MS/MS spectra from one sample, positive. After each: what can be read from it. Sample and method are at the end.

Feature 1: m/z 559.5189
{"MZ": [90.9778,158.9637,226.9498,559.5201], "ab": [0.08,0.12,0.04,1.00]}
Likely inorganic or metal-containing ion. This scan alone may not settle the call. Retention time: 711 s.

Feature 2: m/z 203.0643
{"MZ": [91.0538,108.0812,115.0543,118.0630,155.0563,163.0332,164.0412,170.0823,188.0403,189.0428,203.0637], "ab": [0.05,0.04,0.04,0.04,0.04,0.08,0.10,0.04,0.30,0.06,1.00], "assignment": ["C7H7+","","C9H7+ (loss of C2H4N2S)","","","C8H7N2S+ (loss of C3H4)","C8H8N2S+•","","C10H8N2S+•","","precursor"]}
Likely formula C11H10N2S ([M+H]+, ion C11H11N2S+). Class: Benzimidazoles. This scan alone may not settle the call. Retention time: 724 s.
Ranked candidates: 1,6-dimethyl-[1,3]thiazolo[3,2-a]benzimidazole, Cc1ccc2c(c1)nc1scc(C)n12 as [M+H]+: 0.25 | 1,4-dimethyl-[1,3]thiazolo[3,2-a]benzimidazol-4-ium, Cc1csc2n1c1ccccc1[n+]2C as [M]+: 0.14 | Cc1ccc2nc3scc(C)n3c2c1 as [M+H]+ (in silico): 0.09 | not listed: 0.52

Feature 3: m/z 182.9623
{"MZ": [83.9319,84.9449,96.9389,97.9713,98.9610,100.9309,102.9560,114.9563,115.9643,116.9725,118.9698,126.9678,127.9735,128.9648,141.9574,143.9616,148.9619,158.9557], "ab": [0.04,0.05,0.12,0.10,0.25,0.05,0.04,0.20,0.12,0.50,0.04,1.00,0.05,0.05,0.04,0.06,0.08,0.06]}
Likely inorganic or metal-containing ion. Retention time: 733 s.

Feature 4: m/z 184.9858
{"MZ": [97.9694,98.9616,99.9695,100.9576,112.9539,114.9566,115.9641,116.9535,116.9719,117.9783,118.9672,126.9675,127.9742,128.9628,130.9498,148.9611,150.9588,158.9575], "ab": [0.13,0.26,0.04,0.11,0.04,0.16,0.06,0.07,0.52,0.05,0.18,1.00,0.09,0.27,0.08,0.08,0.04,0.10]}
Likely inorganic or metal-containing ion. Retention time: 734 s.

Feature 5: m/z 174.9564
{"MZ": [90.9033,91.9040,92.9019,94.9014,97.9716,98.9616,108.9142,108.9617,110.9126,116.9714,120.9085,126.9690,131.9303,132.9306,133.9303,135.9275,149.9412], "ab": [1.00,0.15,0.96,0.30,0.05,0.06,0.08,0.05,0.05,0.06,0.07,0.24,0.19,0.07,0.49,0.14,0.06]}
Likely inorganic or metal-containing ion. Retention time: 735 s.

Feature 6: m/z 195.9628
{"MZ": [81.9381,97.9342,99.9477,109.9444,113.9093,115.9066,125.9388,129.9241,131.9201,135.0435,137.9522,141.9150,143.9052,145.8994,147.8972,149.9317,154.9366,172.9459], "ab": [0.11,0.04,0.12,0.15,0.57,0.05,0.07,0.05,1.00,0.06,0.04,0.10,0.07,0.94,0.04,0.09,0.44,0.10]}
Likely inorganic or metal-containing ion. Retention time: 739 s.

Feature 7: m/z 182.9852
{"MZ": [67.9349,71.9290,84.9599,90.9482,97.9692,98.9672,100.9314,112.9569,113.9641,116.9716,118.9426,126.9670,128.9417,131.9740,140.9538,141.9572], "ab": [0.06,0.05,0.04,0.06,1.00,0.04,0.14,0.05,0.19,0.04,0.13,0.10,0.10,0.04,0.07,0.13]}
Likely inorganic or metal-containing ion. Retention time: 746 s.

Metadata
Organism or sample type: Homo sapiens
Mass spectrometer: maXis
Preparation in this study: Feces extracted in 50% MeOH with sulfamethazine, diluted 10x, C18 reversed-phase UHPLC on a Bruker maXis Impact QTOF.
This injection: material: feces; treatment: with buffer; method: C18 RP-UHPLC, Bruker maXis Impact; clinical group: HIV infection with opioid and methamphetamine addiction; extract: 50% methanol
Title: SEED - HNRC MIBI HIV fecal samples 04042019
